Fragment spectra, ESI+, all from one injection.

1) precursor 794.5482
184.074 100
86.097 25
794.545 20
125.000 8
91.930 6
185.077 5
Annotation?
Tentative composition C45H79NO8P+. tR 11.4 min.

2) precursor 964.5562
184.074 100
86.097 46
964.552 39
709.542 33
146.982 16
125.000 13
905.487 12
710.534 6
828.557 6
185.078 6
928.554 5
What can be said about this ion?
Mass differences fit C3H9N to 905.487. Small ions: 86.097 C5H12N+. No formula scored well. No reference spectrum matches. tR 11.4 min.

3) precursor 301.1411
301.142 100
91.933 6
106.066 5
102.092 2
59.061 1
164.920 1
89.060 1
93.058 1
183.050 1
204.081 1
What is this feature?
Small ions: 106.066 C7H8N+, 89.060 C4H9O2+, 59.061 C2H7N2+. No formula scored well. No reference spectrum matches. tR 11.4 min.

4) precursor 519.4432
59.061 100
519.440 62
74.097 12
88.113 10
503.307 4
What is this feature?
Small ions: 88.113 C5H14N+, 74.097 C4H12N+, 59.061 C2H7N2+. No formula scored well. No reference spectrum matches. tR 11.4 min.

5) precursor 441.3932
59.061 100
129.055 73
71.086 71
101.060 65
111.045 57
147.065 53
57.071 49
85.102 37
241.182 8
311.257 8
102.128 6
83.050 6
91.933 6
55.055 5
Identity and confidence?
Likely formula C27H52O4 ([M+H]+, ion C27H53O4+). Class: Fatty Acyls. tR 11.5 min.
Annotated peaks: 241.182: C14H25O3+; 147.065: C6H11O4+; 129.055: C6H9O3+; 111.045: C6H7O2+; 101.060: C5H9O2+; 85.102: C6H13+; 83.050: C5H7O+; 71.086: C5H11+; 57.071: C4H9+; 55.055: C4H7+
Possible structures for C27H52O4 [M+H]+ (probability): CCCCCCCCCCCCCOC(=O)CCCCC(=O)OCCCCCCCC (in silico), p=0.14; none of these, p=0.86

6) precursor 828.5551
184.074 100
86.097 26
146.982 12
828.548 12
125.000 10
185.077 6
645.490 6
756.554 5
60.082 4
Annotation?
Tentative composition C46H80NNaO8P+. Class: Glycerophospholipids. tR 11.5 min.
Annotated peaks: 828.548: C46H80NNaO8P+ (precursor); 146.982: C2H5NaO4P+; 86.097: C5H12N+; 60.082: C3H10N+

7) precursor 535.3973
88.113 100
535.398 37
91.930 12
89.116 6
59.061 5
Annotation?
Composition C30H56NaO6+; not identified further. This scan alone may not settle the call. Some main peaks are unassigned, so the spectrum may be mixed. tR 11.7 min.

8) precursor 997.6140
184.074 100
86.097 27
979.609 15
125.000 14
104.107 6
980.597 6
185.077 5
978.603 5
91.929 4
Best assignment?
Mass differences fit H2O to 979.609. Small ions: 104.107 C5H14NO+, 86.097 C5H12N+. No formula scored well. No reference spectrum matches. tR 11.7 min.

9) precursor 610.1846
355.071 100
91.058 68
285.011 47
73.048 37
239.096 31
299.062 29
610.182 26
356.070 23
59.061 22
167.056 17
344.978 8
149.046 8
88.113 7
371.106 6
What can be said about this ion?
Reads as siloxane background ion. tR 11.7 min.

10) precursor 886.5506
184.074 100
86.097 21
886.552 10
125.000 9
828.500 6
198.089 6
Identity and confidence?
Tentative composition C48H82NNaO10P+. This ion alone may not settle the call. tR 11.7 min.
Annotated peaks: 886.552: C48H82NNaO10P+ (precursor); 86.097: C5H12N+

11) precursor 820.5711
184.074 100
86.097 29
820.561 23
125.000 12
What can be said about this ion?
Tentative composition C43H83NO11P+. Class: Glycerophospholipids. tR 11.8 min.
Annotated peaks: 125.000: C2H6O4P+; 86.097: C5H12N+

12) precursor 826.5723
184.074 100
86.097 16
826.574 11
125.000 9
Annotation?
Tentative composition C49H81NO7P+. This ion alone may not settle the call. tR 11.8 min.
Annotated peaks: 826.574: C49H81NO7P+ (precursor); 125.000: C2H6O4P+; 86.097: C5H12N+

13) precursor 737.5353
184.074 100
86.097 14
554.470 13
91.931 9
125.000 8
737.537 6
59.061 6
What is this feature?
Small ions: 86.097 C5H12N+, 59.061 C2H7N2+. No formula scored well. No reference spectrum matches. tR 11.9 min.

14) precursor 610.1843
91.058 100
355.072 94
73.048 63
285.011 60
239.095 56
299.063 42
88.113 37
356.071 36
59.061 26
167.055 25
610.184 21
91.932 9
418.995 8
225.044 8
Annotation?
Reads as siloxane background ion. tR 11.9 min.

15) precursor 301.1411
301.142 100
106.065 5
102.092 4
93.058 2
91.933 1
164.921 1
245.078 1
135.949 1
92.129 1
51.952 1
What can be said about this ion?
Mass differences fit C4H8 to 245.078. Small ions: 106.065 C7H8N+. No formula scored well. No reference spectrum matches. tR 11.9 min.

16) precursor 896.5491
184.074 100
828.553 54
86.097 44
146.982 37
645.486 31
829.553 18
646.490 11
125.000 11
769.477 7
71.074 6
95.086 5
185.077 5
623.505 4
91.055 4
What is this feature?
Small ions: 95.086 C7H11+, 86.097 C5H12N+. No formula scored well. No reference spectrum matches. tR 11.9 min.

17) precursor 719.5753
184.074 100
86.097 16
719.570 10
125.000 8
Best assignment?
Likely formula C39H79N2O7P ([M+H]+, ion C39H80N2O7P+). tR 12.0 min.
Annotated peaks: 719.570: C39H80N2O7P+ (precursor); 125.000: C2H6O4P+; 86.097: C5H12N+

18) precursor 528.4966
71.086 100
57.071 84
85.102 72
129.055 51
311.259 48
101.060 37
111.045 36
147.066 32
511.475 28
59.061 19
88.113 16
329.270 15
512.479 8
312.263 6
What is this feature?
Likely formula C32H62O4 ([M+NH4]+, ion C32H66NO4+). Class: Fatty Acyls. tR 12.0 min.
Annotated peaks: 511.475: C32H63O4+ loss of NH3; 329.270: C19H37O4+; 147.066: C6H11O4+; 129.055: C6H9O3+; 111.045: C6H7O2+; 101.060: C5H9O2+; 85.102: C6H13+; 71.086: C5H11+; 57.071: C4H9+
Possible structures for C32H62O4 [M+NH4]+ (probability): bis(11-methyldodecyl) hexanedioate, CC(C)CCCCCCCCCCOC(=O)CCCCC(=O)OCCCCCCCCCCC(C)C, p=0.16; ditridecyl hexanedioate, CCCCCCCCCCCCCOC(=O)CCCCC(=O)OCCCCCCCCCCCCC, p=0.12; none of these, p=0.72

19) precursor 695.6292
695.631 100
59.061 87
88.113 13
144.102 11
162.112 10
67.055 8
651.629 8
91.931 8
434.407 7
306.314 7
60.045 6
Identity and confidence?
Tentative composition C42H83N2O5+. This scan alone may not settle the call. tR 12.0 min.
Annotated peaks: 695.631: C42H83N2O5+ (precursor); 162.112: C7H16NO3+; 144.102: C7H14NO2+; 88.113: C5H14N+; 67.055: C5H7+; 60.045: C2H6NO+; 59.061: C2H7N2+

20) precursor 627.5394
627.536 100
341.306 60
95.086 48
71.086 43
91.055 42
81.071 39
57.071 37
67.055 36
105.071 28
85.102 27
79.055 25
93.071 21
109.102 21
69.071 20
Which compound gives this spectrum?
Tentative composition C41H71O4+. tR 12.1 min.
Annotated peaks: 627.536: C41H71O4+ (precursor); 341.306: C21H41O3+; 109.102: C8H13+; 105.071: C8H9+; 95.086: C7H11+; 93.071: C7H9+; 91.055: C7H7+; 85.102: C6H13+; 81.071: C6H9+; 79.055: C6H7+; 71.086: C5H11+; 69.071: C5H9+; 67.055: C5H7+; 57.071: C4H9+

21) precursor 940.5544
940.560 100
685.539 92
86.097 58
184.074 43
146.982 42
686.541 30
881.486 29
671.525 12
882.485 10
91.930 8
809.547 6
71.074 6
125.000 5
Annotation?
Mass differences fit C3H9N to 881.486. Small ions: 86.097 C5H12N+. No formula scored well. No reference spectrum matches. tR 12.1 min.

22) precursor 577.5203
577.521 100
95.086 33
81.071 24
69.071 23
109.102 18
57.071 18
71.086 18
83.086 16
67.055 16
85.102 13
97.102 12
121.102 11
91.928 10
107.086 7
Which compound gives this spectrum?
Composition C37H69O4+; not identified further. Class: Glycerolipids. This scan alone may not settle the call. tR 12.1 min.
Annotated peaks: 577.521: C37H69O4+ (precursor); 121.102: C9H13+; 109.102: C8H13+; 107.086: C8H11+; 97.102: C7H13+; 95.086: C7H11+; 85.102: C6H13+; 83.086: C6H11+; 81.071: C6H9+; 71.086: C5H11+; 69.071: C5H9+; 67.055: C5H7+; 57.071: C4H9+

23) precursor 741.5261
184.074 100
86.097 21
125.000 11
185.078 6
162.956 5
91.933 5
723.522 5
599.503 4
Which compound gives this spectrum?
Tentatively the lipid PE 36:4 (C41H74NO8P, [M+H]+). What was isolated is the M+1 isotope of that ion. tR 12.2 min.

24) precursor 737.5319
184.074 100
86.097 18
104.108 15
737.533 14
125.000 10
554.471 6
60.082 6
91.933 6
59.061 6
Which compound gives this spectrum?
Small ions: 104.108 C5H14NO+, 86.097 C5H12N+, 60.082 C3H10N+, 59.061 C2H7N2+. No formula scored well. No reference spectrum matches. tR 12.2 min.

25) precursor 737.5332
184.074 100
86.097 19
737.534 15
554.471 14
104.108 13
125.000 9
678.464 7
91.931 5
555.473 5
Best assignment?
Small ions: 104.108 C5H14NO+, 86.097 C5H12N+. No formula scored well. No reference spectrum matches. tR 12.4 min.

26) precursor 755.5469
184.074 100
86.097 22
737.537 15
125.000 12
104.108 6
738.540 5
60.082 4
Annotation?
Mass differences fit H2O to 737.537. Small ions: 104.108 C5H14NO+, 86.097 C5H12N+. No formula scored well. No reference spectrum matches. tR 12.5 min.

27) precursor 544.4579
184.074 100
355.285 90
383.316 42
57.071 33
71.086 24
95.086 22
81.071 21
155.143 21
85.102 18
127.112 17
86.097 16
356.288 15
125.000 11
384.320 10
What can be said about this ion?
Small ions: 95.086 C7H11+, 86.097 C5H12N+, 85.102 C6H13+, 81.071 C6H9+, 71.086 C5H11+, 57.071 C4H9+. No formula scored well. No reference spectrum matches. tR 12.6 min.

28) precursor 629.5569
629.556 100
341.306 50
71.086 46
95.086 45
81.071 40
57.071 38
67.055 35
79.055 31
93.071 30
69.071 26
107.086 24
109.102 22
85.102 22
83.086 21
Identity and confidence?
Tentative composition C41H73O4+. tR 12.6 min.
Annotated peaks: 629.556: C41H73O4+ (precursor); 341.306: C21H41O3+; 109.102: C8H13+; 107.086: C8H11+; 95.086: C7H11+; 93.071: C7H9+; 85.102: C6H13+; 83.086: C6H11+; 81.071: C6H9+; 79.055: C6H7+; 71.086: C5H11+; 69.071: C5H9+; 67.055: C5H7+; 57.071: C4H9+

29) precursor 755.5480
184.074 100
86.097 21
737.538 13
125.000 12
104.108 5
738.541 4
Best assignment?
Mass differences fit H2O to 737.538. Small ions: 104.108 C5H14NO+, 86.097 C5H12N+. No formula scored well. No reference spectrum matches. tR 12.6 min.

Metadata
Organism: Homo sapiens
Instrument: Q-Exactive
Study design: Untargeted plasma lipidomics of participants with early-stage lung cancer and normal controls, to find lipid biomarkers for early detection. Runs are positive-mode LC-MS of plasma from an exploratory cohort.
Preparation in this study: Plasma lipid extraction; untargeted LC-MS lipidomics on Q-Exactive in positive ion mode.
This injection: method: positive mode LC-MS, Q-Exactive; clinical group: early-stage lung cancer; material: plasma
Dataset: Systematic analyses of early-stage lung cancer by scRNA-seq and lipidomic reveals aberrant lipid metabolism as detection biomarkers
